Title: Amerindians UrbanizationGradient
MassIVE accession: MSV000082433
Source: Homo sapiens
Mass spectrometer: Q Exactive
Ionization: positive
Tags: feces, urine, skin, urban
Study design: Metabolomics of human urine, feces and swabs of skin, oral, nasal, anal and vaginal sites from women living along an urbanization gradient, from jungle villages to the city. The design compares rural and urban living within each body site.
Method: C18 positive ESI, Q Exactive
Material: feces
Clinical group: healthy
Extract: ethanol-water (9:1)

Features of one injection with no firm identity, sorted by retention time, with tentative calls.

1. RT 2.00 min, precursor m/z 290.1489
70.065(12) = C4H8N+
99.044(8) = C5H7O2+
103.087(83) = C4H11N2O+
109.065(6) = C7H9O+
123.044(12) = C7H7O2+
130.065(7) = C9H8N+
139.039(15) = C7H7O3+
146.060(22) = C9H8NO+
155.107(6) = C9H15O2+
161.092(9) = C6H13N2O3+
169.075(9) = C11H9N2+
170.060(10) = C11H8NO+
170.096(12) = C12H12N+
183.102(10) = C10H15O3+
188.071(69) = C11H10NO2+
215.081(8) = C12H11N2O2+
216.102(17) = C13H14NO2+
217.105(6)
237.113(13)
255.123(7)
272.092(10)
290.150(100) = C15H20N3O3+ (precursor)
Result: C15H20N3O3+; most likely C15H19N3O3 as [M+H]+. No structure assigned.

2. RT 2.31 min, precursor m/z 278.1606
71.049(3) = C4H7O+
81.070(4) = C6H9+
86.097(7) = C5H12N+
93.070(3) = C7H9+
95.086(3) = C7H11+
99.044(3) = C5H7O2+
107.086(4) = C8H11+
109.028(3) = C6H5O2+
109.065(4) = C7H9O+
120.081(5) = C8H10N+
125.096(3)
133.101(3)
136.062(34) = C5H6N5+
149.097(3) = C10H13O+
164.057(3) = C6H6N5O+
211.076(3)
218.141(3) = C11H16N5+
225.091(3)
237.091(3)
255.037(3)
260.150(5) = C13H18N5O+
278.161(100) = C13H20N5O2+ (precursor)
Result: Tentative composition C13H20N5O2+.
Possible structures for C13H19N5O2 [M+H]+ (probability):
- Nc1ncnc2c1ncn2C1CCC(CO)C(CO)C1: 0.04
- CC1(C)C(CO)C(CO)C1n1cnc2c(N)ncnc21: 0.04
- 9-[2-(2,2-dimethyl-1,3-dioxan-5-yl)ethyl]purin-2-amine, CC1(C)OCC(CCn2cnc3cnc(N)nc32)CO1: 0.03
- something else: 0.89

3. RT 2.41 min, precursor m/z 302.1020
83.049(5) = C5H7O+
99.044(7) = C5H7O2+
101.060(3)
109.029(2)
109.065(2)
127.075(17) = C7H11O2+
132.044(40) = C8H6NO+
134.060(10) = C8H8NO+
141.055(6) = C7H9O3+
151.076(3)
155.034(5) = C7H7O4+
167.107(5)
169.050(43) = C8H9O4+
170.057(100) = C8H10O4+•
171.061(3)
189.127(3)
191.107(3)
231.138(4)
249.148(3)
267.159(4)
Result: Tentative composition C16H16NO5+.

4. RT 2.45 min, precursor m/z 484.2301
60.081(4) = C3H10N+
86.097(16) = C5H12N+
104.107(100) = C5H14NO+
125.000(5) = C2H6O4P+
181.050(2)
184.073(97) = C5H15NO4P+
185.077(2)
466.220(5) = C20H37NO9P+
484.229(20) = C20H39NO10P+ (precursor)
Result: C20H39NO10P+; most likely C20H38NO10P as [M+H]+. No structure assigned. Class: Glycerophospholipids.
Possible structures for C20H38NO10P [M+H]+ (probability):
- CCCCCC(=O)OCC(COP(=O)([O-])OCC[N+](C)(C)C)OC(=O)CCCCC(=O)O (in silico): 0.04
- CCCCCCC(=O)OCC(COP(=O)([O-])OCC[N+](C)(C)C)OC(=O)CCCC(=O)O (in silico): 0.04
- CCCCCC(=O)OC(COC(=O)CCCCC(=O)O)COP(=O)([O-])OCC[N+](C)(C)C (in silico): 0.03
- something else: 0.89

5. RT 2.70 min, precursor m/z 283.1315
71.049(11) = C4H7O+
93.070(5) = C7H9+
95.049(4) = C6H7O+
97.065(4) = C6H9O+
99.044(39) = C5H7O2+
107.049(100) = C7H7O+
121.065(17) = C8H9O+
125.060(6) = C7H9O2+
133.065(19) = C9H9O+
135.117(4)
145.065(15) = C10H9O+
145.101(4)
147.080(4) = C10H11O+
159.081(5) = C11H11O+
163.112(5) = C11H15O+
165.091(9) = C10H13O2+
171.080(12) = C12H11O+
173.096(4)
183.102(13) = C10H15O3+
223.076(4)
237.091(6) = C16H13O2+
265.121(18) = C18H17O2+
Result: Tentative composition C18H19O3+. A better scan would help confirm this.

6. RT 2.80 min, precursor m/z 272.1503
101.060(1)
107.049(3) = C7H7O+
107.086(1) = C8H11+
109.065(2) = C7H9O+
125.060(1)
125.096(1)
133.065(3) = C9H9O+
145.065(1) = C10H9O+
172.062(1) = C8H6N5+
172.133(1)
173.070(12) = C8H7N5+•
174.078(11) = C8H8N5+
187.076(1)
191.107(2)
205.086(1)
219.103(2)
227.059(3)
237.112(2) = C14H13N4+
245.070(6)
255.122(2)
263.080(2)
272.150(100) = C14H18N5O+ (precursor)
Result: Tentatively 1,N6-4-Oxo-(2E)-nonenal-adenine, CCCCCC(=O)Cc1cnc2c3[nH]cnc3ncn12 (C14H17N5O, [M+H]+).
Possible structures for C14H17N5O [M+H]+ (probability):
- 1,N6-4-Oxo-(2E)-nonenal-adenine, CCCCCC(=O)Cc1cnc2c3[nH]cnc3ncn12: 0.61
- something else: 0.39

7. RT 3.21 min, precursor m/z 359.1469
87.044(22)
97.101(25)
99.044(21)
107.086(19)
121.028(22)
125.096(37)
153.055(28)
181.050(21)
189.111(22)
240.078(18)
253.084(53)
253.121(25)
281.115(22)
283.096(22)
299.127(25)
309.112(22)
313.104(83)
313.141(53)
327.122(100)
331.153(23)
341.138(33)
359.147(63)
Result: Tentative formulas, best first: C15H28KO7+ (92% of fragment height). Mass differences fit CH4O to 327.122, CH2O2 to 313.141, C2H6O to 313.104, C2H4O2 to 299.127. Fragments with one fitting formula: 153.055 C8H9O3+, 107.086 C8H11+, 97.101 C7H13+, 87.044 C4H7O2+.

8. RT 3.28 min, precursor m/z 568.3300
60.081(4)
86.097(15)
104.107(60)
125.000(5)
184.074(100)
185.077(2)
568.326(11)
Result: Fragments with one fitting formula: 104.107 C5H14NO+, 86.097 C5H12N+. Possible markers: 104.107 (choline).

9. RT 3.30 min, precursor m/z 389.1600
81.070(23) = C6H9+
93.070(22) = C7H9+
99.044(22) = C5H7O2+
107.086(24) = C8H11+
111.044(30) = C6H7O2+
111.080(21) = C7H11O+
123.080(26)
125.060(25) = C7H9O2+
125.096(44)
137.060(55) = C8H9O2+
153.055(60) = C8H9O3+
167.070(78) = C9H11O3+
175.076(36) = C11H11O2+
177.055(25) = C10H9O3+
181.050(58) = C9H9O4+
219.102(47) = C13H15O3+
253.086(33) = C16H13O3+
258.135(39)
309.112(23) = C19H17O4+
313.106(31) = C18H17O5+
327.122(100) = C19H19O5+
359.150(59) = C20H23O6+
Result: Tentative composition C21H25O7+.
Possible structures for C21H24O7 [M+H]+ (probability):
- Trachelogenin, COc1cc(CC2(O)C(=O)OCC2Cc2ccc(OC)c(OC)c2)ccc1O: 0.25
- Medioresil, COc1cc(C2OCC3C(c4cc(OC)c(O)c(OC)c4)OCC23)ccc1O: 0.08
- something else: 0.67

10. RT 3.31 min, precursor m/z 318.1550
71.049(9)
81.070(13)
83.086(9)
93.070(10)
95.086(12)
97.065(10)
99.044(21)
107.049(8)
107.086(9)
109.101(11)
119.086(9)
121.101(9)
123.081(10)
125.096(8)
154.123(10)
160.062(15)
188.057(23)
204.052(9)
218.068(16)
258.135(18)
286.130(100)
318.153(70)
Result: Tentative formulas, best first: C14H24NO7+ (79% of fragment height); C15H28NO2S2+ (95% of fragment height). Mass differences fit CH4O to 286.130, C2H4O2 to 258.135. Fragments with one fitting formula: 154.123 C9H16NO+, 119.086 C9H11+, 109.101 C8H13+, 107.086 C8H11+, 107.049 C7H7O+, 99.044 C5H7O2+, 97.065 C6H9O+, 95.086 C7H11+, 93.070 C7H9+, 83.086 C6H11+, 81.070 C6H9+, 71.049 C4H7O+.

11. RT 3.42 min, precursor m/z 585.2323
104.107(10)
111.044(7) = C6H7O2+
121.028(6) = C7H5O2+
125.060(7) = C7H9O2+
151.039(31) = C8H7O3+
153.055(29) = C8H9O3+
167.070(5) = C9H11O3+
184.073(16) = C9H12O4+•
253.086(11) = C16H13O3+
253.123(5) = C17H17O2+
281.117(5) = C18H17O3+
299.128(9) = C18H19O4+
309.112(6) = C19H17O4+
313.106(13) = C18H17O5+
313.144(4) = C19H21O4+
327.123(51) = C19H19O5+
328.127(6)
331.155(4) = C19H23O5+
341.138(5) = C20H21O5+
359.149(100) = C20H23O6+
360.153(7)
371.149(5) = C21H23O6+
Result: C31H37O11+; most likely C31H36O11 as [M+H]+. No structure assigned.
Possible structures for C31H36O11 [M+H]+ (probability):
- COc1cc(C(=O)C(CO)Oc2c(OC)cc(C3Oc4c(OC)cc(CCCO)cc4C3CO)cc2OC)ccc1O (in silico): 0.17
- COC1=CC2(C=C(OC)C1=O)C(CO)C(c1ccc(O)c(OC)c1)OC2C(CO)Oc1ccc(C=CCO)cc1OC: 0.03
- something else: 0.80

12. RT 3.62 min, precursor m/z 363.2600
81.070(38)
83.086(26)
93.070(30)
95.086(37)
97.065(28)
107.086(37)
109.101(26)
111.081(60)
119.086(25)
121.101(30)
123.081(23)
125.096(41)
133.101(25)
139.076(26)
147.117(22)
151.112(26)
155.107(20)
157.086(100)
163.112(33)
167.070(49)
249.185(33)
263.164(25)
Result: Fragments with one fitting formula: 163.112 C11H15O+, 157.086 C8H13O3+, 151.112 C10H15O+, 119.086 C9H11+, 109.101 C8H13+, 107.086 C8H11+, 97.065 C6H9O+, 95.086 C7H11+, 93.070 C7H9+, 83.086 C6H11+, 81.070 C6H9+.

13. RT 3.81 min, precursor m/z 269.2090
67.055(49) = C5H7+
69.070(50) = C5H9+
79.054(23) = C6H7+
81.070(85) = C6H9+
83.086(29) = C6H11+
85.065(20) = C5H9O+
93.070(70) = C7H9+
95.086(51) = C7H11+
97.065(50) = C6H9O+
107.086(57) = C8H11+
109.101(34) = C8H13+
111.081(33) = C7H11O+
111.117(20) = C8H15+
121.101(43)
123.117(24) = C9H15+
125.096(20)
133.101(25)
135.117(22)
139.112(19) = C9H15O+
149.133(100) = C11H17+
159.117(36)
167.143(33) = C11H19O+
Result: Tentative composition C16H29O3+.

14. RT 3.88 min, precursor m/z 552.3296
60.081(5) = C3H10N+
86.097(17) = C5H12N+
104.107(79) = C5H14NO+
125.000(5) = C2H6O4P+
125.096(2)
184.073(100) = C5H15NO4P+
452.239(3)
534.319(4) = C26H49NO8P+
552.324(8) = C26H51NO9P+ (precursor)
Result: A weak lead: LPC 18:2;O2, C26H50NO9P, [M+H]+.

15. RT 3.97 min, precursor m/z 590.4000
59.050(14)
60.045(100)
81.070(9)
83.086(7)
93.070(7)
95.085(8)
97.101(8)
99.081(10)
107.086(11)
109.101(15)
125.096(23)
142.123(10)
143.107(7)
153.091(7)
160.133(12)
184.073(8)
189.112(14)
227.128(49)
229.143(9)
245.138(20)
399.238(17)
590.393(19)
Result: Tentative formulas, best first: C29H56N3O9+ (100% of fragment height). Fragments with one fitting formula: 143.107 C8H15O2+, 109.101 C8H13+, 107.086 C8H11+, 99.081 C6H11O+, 97.101 C7H13+, 95.085 C7H11+, 93.070 C7H9+, 83.086 C6H11+, 81.070 C6H9+, 60.045 C2H6NO+, 59.050 C3H7O+.

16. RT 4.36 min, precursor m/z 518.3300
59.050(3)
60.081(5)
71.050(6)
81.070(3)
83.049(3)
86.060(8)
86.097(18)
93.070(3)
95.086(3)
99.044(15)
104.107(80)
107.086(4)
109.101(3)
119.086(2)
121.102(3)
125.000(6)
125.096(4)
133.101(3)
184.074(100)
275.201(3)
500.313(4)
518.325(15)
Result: Tentative formulas, best first: C30H48NO4S+ (92% of fragment height). Fragments with one fitting formula: 104.107 C5H14NO+, 86.097 C5H12N+, 86.060 C4H8NO+, 71.050 C4H7O+, 60.081 C3H10N+. Possible markers: 104.107 (choline).

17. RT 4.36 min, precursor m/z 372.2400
55.055(11) = C4H7+
67.055(24) = C5H7+
69.070(8) = C5H9+
71.086(10) = C5H11+
79.054(9) = C6H7+
81.070(25) = C6H9+
83.086(12) = C6H11+
93.070(16) = C7H9+
95.086(24) = C7H11+
97.101(18) = C7H13+
99.081(10) = C6H11O+
105.070(7) = C8H9+
107.086(52) = C8H11+
109.101(30) = C8H13+
119.086(8) = C9H11+
121.101(14)
125.096(22)
147.117(7)
149.096(11) = C10H13O+
167.107(100) = C10H15O2+
189.112(19) = C9H17O4+
355.213(11) = C19H31O6+
Result: C19H34NO6+; most likely C19H30O6 as [M+NH4]+. No structure assigned.

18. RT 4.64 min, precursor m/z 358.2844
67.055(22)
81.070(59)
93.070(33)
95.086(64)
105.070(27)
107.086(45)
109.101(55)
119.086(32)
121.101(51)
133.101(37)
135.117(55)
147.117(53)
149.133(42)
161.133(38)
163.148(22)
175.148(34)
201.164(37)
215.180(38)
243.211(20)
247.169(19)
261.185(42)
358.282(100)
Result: Tentative formulas, best first: C22H36N3O+ (100% of fragment height). Fragments with one fitting formula: 163.148 C12H19+, 161.133 C12H17+, 149.133 C11H17+, 119.086 C9H11+, 109.101 C8H13+, 107.086 C8H11+, 105.070 C8H9+, 95.086 C7H11+, 93.070 C7H9+, 81.070 C6H9+, 67.055 C5H7+.

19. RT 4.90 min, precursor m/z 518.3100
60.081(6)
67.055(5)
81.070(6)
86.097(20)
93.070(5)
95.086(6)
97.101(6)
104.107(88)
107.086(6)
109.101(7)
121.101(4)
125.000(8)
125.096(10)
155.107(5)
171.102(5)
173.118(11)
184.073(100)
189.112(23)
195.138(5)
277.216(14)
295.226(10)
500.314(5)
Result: Tentative formulas, best first: C29H44NO7+ (93% of fragment height). Assuming C29H44NO7+: main product ions: 295.226 C18H31O3+, 277.216 C18H29O2+, 195.138 C12H19O2+, 189.112 C9H17O4+, 173.118 C9H17O3+, 171.102 C9H15O3+, 155.107 C9H15O2+, 109.101 C8H13+, 107.086 C8H11+, 97.101 C7H13+, 95.086 C7H11+, 93.070 C7H9+, 81.070 C6H9+, 67.055 C5H7+.

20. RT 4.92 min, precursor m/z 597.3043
55.055(7) = C4H7+
67.055(21) = C5H7+
69.070(13) = C5H9+
79.054(7) = C6H7+
81.070(30) = C6H9+
83.086(10) = C6H11+
93.070(13) = C7H9+
95.086(30) = C7H11+
97.101(7) = C7H13+
98.984(17) = H4O4P+
107.086(12) = C8H11+
109.101(15) = C8H13+
119.086(6) = C9H11+
121.101(12)
123.117(7) = C9H15+
133.101(7)
135.117(7)
147.117(6)
155.010(37) = C3H8O5P+
263.237(10) = C18H31O+
337.274(100) = C21H37O3+
338.277(8)
Result: A weak lead: LPI 18:2, C27H49O12P, [M+H]+.

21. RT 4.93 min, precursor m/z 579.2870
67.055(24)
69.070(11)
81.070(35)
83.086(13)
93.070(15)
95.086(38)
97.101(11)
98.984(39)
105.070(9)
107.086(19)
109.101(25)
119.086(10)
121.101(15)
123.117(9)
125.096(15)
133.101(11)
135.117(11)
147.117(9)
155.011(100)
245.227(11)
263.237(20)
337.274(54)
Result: Tentative formulas, best first: C34H44O6P+ (100% of fragment height). Fragments with one fitting formula: 123.117 C9H15+, 119.086 C9H11+, 109.101 C8H13+, 107.086 C8H11+, 105.070 C8H9+, 97.101 C7H13+, 95.086 C7H11+, 93.070 C7H9+, 83.086 C6H11+, 81.070 C6H9+, 69.070 C5H9+, 67.055 C5H7+.

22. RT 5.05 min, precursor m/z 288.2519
57.070(21) = C4H9+
67.055(22) = C5H7+
69.070(58) = C5H9+
81.070(52) = C6H9+
83.086(50) = C6H11+
93.070(29) = C7H9+
95.086(61) = C7H11+
97.101(49) = C7H13+
105.070(19) = C8H9+
107.086(34) = C8H11+
109.101(35) = C8H13+
111.117(29) = C8H15+
119.086(42) = C9H11+
121.101(40)
123.117(25) = C9H15+
133.101(44)
135.117(39)
137.096(22) = C9H13O+
147.117(35)
161.133(29)
217.195(100) = C16H25+
235.206(94) = C16H27O+
Result: C16H34NO3+; most likely C16H30O3 as [M+NH4]+. No structure assigned. A better scan would help confirm this.
